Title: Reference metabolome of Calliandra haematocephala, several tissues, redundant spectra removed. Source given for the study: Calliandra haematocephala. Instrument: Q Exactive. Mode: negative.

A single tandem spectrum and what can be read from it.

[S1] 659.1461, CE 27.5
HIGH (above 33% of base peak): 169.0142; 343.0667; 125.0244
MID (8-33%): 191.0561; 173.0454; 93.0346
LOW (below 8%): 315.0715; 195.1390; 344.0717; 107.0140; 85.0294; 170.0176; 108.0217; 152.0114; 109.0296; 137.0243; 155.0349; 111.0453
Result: Tentative composition C27H31O19-. (p = 0.82).
Peaks:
85.0294: C4H5O2-
93.0346: C6H5O-
125.0244: C6H5O3-
169.0142: C7H5O5-
173.0454: C7H9O5-
191.0561: C7H11O6-
195.1390: C12H19O2-
343.0667: C14H15O10-
